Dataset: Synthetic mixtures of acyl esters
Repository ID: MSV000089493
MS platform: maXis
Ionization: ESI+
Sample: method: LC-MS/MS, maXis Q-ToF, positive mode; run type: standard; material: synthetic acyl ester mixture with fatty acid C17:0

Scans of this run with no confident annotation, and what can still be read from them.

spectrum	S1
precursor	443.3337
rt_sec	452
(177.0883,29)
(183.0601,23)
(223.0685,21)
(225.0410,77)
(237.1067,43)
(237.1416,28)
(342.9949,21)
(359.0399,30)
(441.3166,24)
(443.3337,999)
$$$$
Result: Reads as siloxane background ion. A better scan would help confirm this. Estimated probability 0.93.

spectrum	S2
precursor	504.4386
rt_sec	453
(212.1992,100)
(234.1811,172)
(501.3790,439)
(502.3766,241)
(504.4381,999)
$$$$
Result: Ion formula C30H59NNaO3+; adduct and structure open. This ion alone may not settle the call.

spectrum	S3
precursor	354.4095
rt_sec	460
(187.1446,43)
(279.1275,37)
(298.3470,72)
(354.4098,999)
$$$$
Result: Best ion formula, uncertain: C24H52N+. A better scan would help confirm this.

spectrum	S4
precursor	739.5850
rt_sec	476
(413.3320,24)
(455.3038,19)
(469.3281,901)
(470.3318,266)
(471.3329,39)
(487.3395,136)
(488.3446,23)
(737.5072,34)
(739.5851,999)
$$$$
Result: Best ion formula, uncertain: C45H80NaO6+. This ion alone may not settle the call. Estimated probability 0.79.

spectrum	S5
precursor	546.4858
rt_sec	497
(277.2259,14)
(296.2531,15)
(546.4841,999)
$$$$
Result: Best ion formula, uncertain: C33H65NNaO3+. Likely class: Fatty Acyls. This ion alone may not settle the call. Estimated probability 0.72.

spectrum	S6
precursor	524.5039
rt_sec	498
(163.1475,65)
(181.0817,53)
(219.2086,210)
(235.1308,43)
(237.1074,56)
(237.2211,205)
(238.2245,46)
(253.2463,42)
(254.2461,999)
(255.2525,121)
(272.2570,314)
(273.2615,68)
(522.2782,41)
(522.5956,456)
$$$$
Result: Best ion formula, uncertain: C33H66NO3+. Estimated probability 0.73.

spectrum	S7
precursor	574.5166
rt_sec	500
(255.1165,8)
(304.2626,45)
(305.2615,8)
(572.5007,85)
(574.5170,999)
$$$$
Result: Best ion formula, uncertain: C35H69NNaO3+. This ion alone may not settle the call.

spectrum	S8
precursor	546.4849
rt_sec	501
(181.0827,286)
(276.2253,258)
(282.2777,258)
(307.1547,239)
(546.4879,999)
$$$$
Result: Best ion formula, uncertain: C33H65NNaO3+. Likely class: Fatty Acyls. This ion alone may not settle the call. Estimated probability 0.72.
